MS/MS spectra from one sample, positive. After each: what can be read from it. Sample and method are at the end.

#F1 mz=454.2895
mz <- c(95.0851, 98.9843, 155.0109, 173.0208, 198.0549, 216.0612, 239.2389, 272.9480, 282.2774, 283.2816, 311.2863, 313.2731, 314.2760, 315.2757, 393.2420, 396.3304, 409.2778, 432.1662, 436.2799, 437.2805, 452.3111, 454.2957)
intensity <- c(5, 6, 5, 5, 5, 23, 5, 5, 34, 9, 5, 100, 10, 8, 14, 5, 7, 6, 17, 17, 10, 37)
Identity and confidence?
A weak lead: LPE 16:0, C21H44NO7P, [M+H]+. Retention time: 543 s.
Annotated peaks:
m/z 95.0851 C7H11+
m/z 98.9843 H4O4P+
m/z 173.0208 C3H10O6P+
m/z 216.0612 C5H15NO6P+
m/z 239.2389 C16H31O+
m/z 282.2774 C18H36NO+ loss of C3H9O6P
m/z 313.2731 C19H37O3+ loss of C2H8NO4P
m/z 393.2420 C19H38O6P+ loss of C2H7NO
m/z 436.2799 C21H43NO6P+ loss of H2O
m/z 454.2957 C21H45NO7P+ (precursor)

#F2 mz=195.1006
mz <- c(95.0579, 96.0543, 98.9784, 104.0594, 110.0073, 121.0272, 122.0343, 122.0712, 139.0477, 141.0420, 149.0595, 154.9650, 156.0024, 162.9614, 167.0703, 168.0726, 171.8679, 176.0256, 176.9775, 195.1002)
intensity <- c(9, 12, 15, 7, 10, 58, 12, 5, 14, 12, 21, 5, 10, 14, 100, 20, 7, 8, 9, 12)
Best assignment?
C11H15O3+; most likely C11H14O3 as [M+H]+. No structure assigned. A better scan would help confirm this. Retention time: 475 s.
Annotated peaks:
m/z 121.0272 C7H5O2+ loss of C4H10O
m/z 149.0595 C9H9O2+ loss of C2H6O
m/z 167.0703 C9H11O3+ loss of C2H4
m/z 195.1002 C11H15O3+ (precursor)
Possible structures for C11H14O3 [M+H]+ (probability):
Ethyl 4-ethoxybenzoate, CCOC(=O)c1ccc(OCC)cc1: 0.12
2,6-diethoxy-4-methylidenecyclohexa-2,5-dien-1-one, C=C1C=C(OCC)C(=O)C(OCC)=C1: 0.04
none of these: 0.84

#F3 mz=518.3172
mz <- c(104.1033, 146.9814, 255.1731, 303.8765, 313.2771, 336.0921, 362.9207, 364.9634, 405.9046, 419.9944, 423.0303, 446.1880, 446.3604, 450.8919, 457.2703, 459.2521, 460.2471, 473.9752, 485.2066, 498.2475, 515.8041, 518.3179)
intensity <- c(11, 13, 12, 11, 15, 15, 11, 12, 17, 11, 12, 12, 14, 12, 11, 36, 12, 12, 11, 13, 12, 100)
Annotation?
Best ion formula, uncertain: C24H50NNaO7P+. A better scan would help confirm this. Retention time: 548 s.

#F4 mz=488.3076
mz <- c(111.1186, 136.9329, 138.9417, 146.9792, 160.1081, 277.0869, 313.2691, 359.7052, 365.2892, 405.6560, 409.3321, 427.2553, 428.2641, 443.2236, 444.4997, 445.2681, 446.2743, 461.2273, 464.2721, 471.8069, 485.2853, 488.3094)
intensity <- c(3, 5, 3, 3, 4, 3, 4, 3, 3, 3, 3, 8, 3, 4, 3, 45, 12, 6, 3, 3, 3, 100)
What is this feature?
A weak lead: LPE O-18:1, C23H48NO6P, [M+Na]+. A better scan would help confirm this. Retention time: 572 s.
Annotated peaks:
m/z 138.9417 CO6P+
m/z 427.2553 C21H41NaO5P+ loss of C2H7NO
m/z 445.2681 C21H43NaO6P+ loss of C2H5N
m/z 488.3094 C23H48NNaO6P+ (precursor)

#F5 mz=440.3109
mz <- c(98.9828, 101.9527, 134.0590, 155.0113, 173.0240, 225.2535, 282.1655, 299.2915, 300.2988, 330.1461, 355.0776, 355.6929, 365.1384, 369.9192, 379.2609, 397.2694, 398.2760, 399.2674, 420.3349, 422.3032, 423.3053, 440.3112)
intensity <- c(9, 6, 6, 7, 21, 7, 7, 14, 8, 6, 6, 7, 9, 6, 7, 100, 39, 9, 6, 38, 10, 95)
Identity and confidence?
Neutral losses: C2H8NO4P to 299.2915. Formula candidates: C21H47NO6P+ (score 0.36, explains 67%); C23H42N3O5+ (score 0.24, explains 67%). Retention time: 558 s.

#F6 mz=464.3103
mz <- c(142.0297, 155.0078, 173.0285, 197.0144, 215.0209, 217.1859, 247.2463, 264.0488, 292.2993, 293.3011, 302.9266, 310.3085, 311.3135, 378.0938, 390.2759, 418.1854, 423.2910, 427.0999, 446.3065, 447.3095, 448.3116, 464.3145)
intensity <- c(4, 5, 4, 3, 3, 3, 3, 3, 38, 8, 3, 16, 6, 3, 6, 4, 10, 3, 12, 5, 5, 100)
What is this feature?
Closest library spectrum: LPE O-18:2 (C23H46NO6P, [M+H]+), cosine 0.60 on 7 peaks; too weak to name it. Retention time: 576 s.

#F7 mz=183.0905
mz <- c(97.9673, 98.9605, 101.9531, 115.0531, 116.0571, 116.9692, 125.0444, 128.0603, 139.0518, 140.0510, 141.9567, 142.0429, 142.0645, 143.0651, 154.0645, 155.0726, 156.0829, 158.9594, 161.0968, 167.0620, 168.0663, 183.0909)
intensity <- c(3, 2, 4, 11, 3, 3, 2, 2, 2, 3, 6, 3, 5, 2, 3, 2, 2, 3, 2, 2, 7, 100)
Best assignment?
Ion formula C12H11N2+; adduct and structure open. A better scan would help confirm this. Retention time: 203 s.

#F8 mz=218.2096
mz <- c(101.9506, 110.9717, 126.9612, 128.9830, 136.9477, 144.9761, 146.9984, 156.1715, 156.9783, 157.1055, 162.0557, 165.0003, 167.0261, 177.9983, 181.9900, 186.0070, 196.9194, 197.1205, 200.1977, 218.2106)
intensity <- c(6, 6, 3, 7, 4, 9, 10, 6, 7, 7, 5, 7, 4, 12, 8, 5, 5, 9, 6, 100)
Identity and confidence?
Best ion formula, uncertain: C12H28NO2+. A better scan would help confirm this. Retention time: 268 s.

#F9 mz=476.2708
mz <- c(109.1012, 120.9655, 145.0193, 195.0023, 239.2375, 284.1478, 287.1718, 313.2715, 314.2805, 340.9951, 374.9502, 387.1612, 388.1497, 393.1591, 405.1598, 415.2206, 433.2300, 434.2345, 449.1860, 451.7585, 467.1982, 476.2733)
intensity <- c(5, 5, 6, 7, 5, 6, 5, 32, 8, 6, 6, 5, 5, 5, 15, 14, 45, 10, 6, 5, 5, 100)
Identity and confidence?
A weak lead: LPE 16:0, C21H44NO7P, [M+Na]+. A better scan would help confirm this. Retention time: 545 s.
Annotated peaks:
m/z 109.1012 C8H13+
m/z 195.0023 C3H9NaO6P+
m/z 239.2375 C16H31O+
m/z 313.2715 C19H37O3+ loss of C2H7NNaO4P
m/z 415.2206 C19H37NaO6P+ loss of C2H7NO
m/z 433.2300 C19H39NaO7P+ loss of C2H5N
m/z 476.2733 C21H44NNaO7P+ (precursor)

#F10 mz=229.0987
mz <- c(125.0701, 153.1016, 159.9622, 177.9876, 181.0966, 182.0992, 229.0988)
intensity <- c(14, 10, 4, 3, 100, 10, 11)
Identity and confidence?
[M+H]+ of C10H16N2O2S; a weak lead is cyclo(methionylpropyl), CSCCC1NC(=O)C2CCCN2C1=O or something close to it. A better scan would help confirm this. Retention time: 162 s.
Annotated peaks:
m/z 125.0701 C6H9N2O+ loss of C4H8OS
m/z 153.1016 C8H13N2O+ loss of C2H4OS
m/z 181.0966 C9H13N2O2+ loss of CH4S
m/z 229.0988 C10H17N2O2S+ (precursor)
Possible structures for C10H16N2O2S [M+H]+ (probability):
cyclo(methionylpropyl), CSCCC1NC(=O)C2CCCN2C1=O: 0.55
none of these: 0.45

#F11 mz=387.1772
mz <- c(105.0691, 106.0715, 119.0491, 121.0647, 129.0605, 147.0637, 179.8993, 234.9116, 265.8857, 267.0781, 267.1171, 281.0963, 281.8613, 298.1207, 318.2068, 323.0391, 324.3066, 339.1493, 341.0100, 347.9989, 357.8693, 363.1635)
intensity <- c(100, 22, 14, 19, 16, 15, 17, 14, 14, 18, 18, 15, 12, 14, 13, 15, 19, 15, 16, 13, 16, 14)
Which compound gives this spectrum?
Best ion formula, uncertain: C22H27O6+. A better scan would help confirm this. Much of the strong signal is not assigned to this ion. Retention time: 436 s.

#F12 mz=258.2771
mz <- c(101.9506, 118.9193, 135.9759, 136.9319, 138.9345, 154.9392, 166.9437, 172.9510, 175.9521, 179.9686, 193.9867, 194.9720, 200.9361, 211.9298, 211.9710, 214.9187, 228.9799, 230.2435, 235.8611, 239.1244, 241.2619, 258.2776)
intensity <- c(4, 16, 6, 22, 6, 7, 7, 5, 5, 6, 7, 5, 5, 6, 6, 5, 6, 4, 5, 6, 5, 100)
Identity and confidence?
Best ion formula, uncertain: C16H36NO+. A better scan would help confirm this. Retention time: 560 s.

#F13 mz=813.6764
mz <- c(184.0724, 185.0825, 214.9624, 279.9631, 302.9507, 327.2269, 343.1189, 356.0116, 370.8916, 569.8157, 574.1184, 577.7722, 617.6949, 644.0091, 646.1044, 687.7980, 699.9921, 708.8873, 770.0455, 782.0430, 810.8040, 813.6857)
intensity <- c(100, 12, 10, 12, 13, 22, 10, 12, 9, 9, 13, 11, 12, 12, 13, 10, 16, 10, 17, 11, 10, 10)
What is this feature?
Best ion formula, uncertain: C47H92N2O6P+. The selected precursor is its M+2 isotope peak. Retention time: 602 s.

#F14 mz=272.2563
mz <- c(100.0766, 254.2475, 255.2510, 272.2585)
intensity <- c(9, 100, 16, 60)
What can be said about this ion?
C16H34NO2+; most likely C16H33NO2 as [M+H]+. No structure assigned. A better scan would help confirm this. Retention time: 436 s.
Annotated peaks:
m/z 100.0766 C5H10NO+ loss of C11H24O
m/z 254.2475 C16H32NO+ loss of H2O
m/z 272.2585 C16H34NO2+ (precursor)

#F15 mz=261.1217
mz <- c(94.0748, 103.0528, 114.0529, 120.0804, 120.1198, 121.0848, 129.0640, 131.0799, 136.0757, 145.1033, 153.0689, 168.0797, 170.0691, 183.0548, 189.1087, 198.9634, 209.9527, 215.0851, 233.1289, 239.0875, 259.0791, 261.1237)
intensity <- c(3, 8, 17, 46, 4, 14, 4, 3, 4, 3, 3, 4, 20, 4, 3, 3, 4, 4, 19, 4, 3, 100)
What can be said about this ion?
C14H17N2O3+; most likely C14H16N2O3 as [M+H]+. No structure assigned. A better scan would help confirm this. Retention time: 184 s.
Annotated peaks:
m/z 103.0528 C8H7+ loss of C6H10N2O3
m/z 114.0529 C5H8NO2+ loss of C9H9NO
m/z 120.0804 C8H10N+ loss of C6H7NO3
m/z 129.0640 C5H9N2O2+ loss of C9H8O
m/z 131.0799 C5H11N2O2+ loss of C9H6O
m/z 136.0757 C8H10NO+ loss of C6H7NO2
m/z 153.0689 C12H9+ loss of C2H8N2O3
m/z 168.0797 C12H10N+ loss of C2H7NO3
m/z 183.0548 C11H7N2O+ loss of C3H10O2
m/z 233.1289 C13H17N2O2+ loss of CO
m/z 261.1237 C14H17N2O3+ (precursor)
Possible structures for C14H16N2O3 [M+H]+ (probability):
cyclo(Phe-4-Hyp), O=C1C(Cc2ccccc2)N=C(O)C2CC(O)CN12: 0.17
cyclo(-L-Phe-D-6-Hyp), O=C1C(Cc2ccccc2)N=C(O)C2(O)CCCN12: 0.03
none of these: 0.80

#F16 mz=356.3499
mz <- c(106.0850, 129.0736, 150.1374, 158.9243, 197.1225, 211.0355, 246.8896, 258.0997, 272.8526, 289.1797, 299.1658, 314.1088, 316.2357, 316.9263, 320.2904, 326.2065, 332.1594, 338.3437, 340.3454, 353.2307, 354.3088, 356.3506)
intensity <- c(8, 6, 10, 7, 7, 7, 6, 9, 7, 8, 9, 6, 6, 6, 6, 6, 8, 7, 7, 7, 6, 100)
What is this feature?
Best ion formula, uncertain: C22H46NO2+. A better scan would help confirm this. Retention time: 563 s.

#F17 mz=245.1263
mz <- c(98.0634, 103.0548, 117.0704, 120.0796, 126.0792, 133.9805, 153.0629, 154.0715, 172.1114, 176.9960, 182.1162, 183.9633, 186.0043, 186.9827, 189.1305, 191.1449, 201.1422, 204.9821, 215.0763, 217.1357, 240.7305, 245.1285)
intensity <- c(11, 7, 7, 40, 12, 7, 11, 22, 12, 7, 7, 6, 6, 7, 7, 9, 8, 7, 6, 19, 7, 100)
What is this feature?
Ion formula C14H17N2O2+; adduct and structure open. A better scan would help confirm this. Retention time: 215 s.

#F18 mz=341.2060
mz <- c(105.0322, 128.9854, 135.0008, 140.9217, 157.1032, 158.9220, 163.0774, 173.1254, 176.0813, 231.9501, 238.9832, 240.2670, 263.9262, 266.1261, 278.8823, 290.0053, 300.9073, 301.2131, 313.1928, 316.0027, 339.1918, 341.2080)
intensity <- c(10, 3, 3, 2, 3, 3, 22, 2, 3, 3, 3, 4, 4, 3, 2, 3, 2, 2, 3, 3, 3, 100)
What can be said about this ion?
Best ion formula, uncertain: C20H30NaO3+. Another ion of the same compound would help confirm this. Retention time: 585 s.

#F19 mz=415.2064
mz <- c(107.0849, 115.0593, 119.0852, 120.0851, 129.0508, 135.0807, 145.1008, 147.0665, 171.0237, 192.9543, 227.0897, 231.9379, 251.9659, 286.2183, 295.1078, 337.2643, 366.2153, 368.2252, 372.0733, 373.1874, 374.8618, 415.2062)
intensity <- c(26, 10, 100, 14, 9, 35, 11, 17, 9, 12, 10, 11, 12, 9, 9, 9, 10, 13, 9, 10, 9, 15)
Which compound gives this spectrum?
Best ion formula, uncertain: C22H32NaO6+. A better scan would help confirm this. Retention time: 481 s.
Annotated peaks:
m/z 107.0849 C8H11+
m/z 119.0852 C9H11+
m/z 129.0508 C4H10NaO3+
m/z 135.0807 C9H11O+
m/z 145.1008 C11H13+
m/z 147.0665 C6H11O4+
m/z 415.2062 C22H32NaO6+ (precursor)

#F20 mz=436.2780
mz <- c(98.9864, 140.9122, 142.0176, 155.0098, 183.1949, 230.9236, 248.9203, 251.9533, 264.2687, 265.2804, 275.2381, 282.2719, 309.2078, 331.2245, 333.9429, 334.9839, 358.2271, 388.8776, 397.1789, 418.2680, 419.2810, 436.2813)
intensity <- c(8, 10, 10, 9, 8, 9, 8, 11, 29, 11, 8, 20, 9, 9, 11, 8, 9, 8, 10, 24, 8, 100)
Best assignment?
Neutral losses: H2O to 418.2680, C6H6 to 358.2271. Retention time: 520 s.

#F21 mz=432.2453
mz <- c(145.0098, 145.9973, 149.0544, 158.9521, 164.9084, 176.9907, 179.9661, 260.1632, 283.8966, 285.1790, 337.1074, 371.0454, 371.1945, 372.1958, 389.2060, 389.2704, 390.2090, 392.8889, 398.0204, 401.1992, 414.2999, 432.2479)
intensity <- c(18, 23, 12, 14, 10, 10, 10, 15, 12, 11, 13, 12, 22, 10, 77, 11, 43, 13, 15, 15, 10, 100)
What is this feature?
Best ion formula, uncertain: C19H40NNaO6P+. Another ion of the same compound would help confirm this. Retention time: 506 s.

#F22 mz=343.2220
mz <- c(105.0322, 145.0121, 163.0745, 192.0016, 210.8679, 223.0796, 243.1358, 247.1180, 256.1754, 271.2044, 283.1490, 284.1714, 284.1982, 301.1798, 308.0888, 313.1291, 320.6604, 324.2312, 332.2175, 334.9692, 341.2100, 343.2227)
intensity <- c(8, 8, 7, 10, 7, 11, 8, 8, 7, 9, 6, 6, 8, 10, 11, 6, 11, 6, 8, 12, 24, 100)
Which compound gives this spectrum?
Best ion formula, uncertain: C20H32NaO3+. Another ion of the same compound would help confirm this. Retention time: 538 s.

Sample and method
Source: Fusobacterium periodonticum
Instrument: maXis
This injection: material: biofilm extract
Title: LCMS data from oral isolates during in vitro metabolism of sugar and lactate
Keywords: oral bacteria
Accession: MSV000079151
